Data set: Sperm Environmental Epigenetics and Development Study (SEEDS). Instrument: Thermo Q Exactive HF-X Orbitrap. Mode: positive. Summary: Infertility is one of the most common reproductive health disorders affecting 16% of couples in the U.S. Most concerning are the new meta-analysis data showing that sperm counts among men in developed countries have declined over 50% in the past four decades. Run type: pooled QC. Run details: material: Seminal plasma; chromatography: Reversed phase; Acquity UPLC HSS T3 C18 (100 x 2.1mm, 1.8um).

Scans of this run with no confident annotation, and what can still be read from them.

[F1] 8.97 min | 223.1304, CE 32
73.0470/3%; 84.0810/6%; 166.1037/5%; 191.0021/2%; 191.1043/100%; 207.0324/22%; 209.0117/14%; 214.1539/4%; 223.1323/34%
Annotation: Ion C11H20NaO3+, likely [M+Na]+ of C11H20O3; structure open. The spectrum may be mixed.
Peak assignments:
- 223.1323 = C11H20NaO3+ (precursor)
- 191.1043 = C10H16NaO2+ loss of CH4O

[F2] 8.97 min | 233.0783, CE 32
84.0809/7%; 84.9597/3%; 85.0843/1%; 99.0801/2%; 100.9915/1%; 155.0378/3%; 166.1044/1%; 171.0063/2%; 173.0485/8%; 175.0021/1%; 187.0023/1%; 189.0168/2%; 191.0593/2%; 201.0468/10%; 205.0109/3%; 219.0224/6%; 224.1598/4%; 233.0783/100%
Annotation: Small ions: 84.0809 C5H10N+. No confident formula. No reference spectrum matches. The spectrum may be mixed.

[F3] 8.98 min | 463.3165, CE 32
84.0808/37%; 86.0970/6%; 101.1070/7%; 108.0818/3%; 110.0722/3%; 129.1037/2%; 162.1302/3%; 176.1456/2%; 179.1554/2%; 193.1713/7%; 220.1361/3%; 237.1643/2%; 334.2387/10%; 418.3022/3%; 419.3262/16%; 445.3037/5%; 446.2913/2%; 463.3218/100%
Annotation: Precursor loses CO2 to 419.3262. Candidate ion formulas, none certain: C26H43N2O5+ (57% of fragment height). If right, neutral C26H42N2O5, [M+H]+. Under C26H43N2O5+: fragment formulas: 446.2913 C26H40NO5+, 419.3262 C25H43N2O3+, 334.2387 C20H32NO3+, 237.1643 C18H21+, 179.1554 C11H19N2+, 108.0818 C7H10N+, 101.1070 C5H13N2+, 86.0970 C5H12N+, 84.0808 C5H10N+. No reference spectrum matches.

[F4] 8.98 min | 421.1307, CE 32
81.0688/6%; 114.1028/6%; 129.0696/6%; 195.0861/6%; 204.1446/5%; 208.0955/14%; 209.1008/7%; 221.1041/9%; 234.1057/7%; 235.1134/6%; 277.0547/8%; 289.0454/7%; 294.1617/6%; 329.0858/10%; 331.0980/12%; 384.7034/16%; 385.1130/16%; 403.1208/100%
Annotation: Precursor loses H2O to 403.1208. Small ions: 129.0696 C10H9+, 114.1028 C5H12N3+. Candidate ion formulas, none certain: C20H22N4NaO3S+ (74% of fragment height). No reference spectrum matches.

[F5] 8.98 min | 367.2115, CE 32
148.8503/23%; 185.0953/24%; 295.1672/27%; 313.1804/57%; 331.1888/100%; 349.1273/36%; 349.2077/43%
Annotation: The ion is C20H31O6+. A better scan would help confirm this.

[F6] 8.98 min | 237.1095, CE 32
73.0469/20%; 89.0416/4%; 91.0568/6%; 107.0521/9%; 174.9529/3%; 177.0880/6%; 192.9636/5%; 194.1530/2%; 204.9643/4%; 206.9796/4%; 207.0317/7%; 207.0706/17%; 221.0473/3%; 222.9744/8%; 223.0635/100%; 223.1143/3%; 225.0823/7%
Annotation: Likely siloxane background ion. The spectrum may be mixed.

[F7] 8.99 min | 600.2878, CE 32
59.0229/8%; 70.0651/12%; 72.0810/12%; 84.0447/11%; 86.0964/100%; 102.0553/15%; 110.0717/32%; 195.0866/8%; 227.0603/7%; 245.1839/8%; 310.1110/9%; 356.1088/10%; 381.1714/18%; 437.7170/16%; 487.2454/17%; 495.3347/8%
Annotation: Ion C26H42N5O11+, likely [M+H]+ of C26H41N5O11; structure open. A better scan would help confirm this.
Peak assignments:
- 381.1714 = C23H25O5+
- 356.1088 = C14H18N3O8+
- 195.0866 = C7H15O6+
- 110.0717 = C5H8N3+
- 102.0553 = C4H8NO2+
- 86.0964 = C5H12N+
- 84.0447 = C4H6NO+
- 72.0810 = C4H10N+
- 70.0651 = C4H8N+

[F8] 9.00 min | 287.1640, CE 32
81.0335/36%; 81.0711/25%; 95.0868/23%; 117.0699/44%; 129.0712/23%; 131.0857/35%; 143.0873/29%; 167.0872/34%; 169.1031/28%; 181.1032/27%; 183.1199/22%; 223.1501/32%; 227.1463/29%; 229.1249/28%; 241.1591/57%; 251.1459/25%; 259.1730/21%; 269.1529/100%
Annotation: Precursor loses H2O to 269.1529, CH2O2 to 241.1591. Candidate ion formulas, none certain: C18H23O3+ (32% of fragment height). Under C18H23O3+: assigned ions: 269.1529 C18H21O2+, 241.1591 C17H21O+, 131.0857 C10H11+, 117.0699 C9H9+, 81.0335 C5H5O+. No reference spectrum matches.
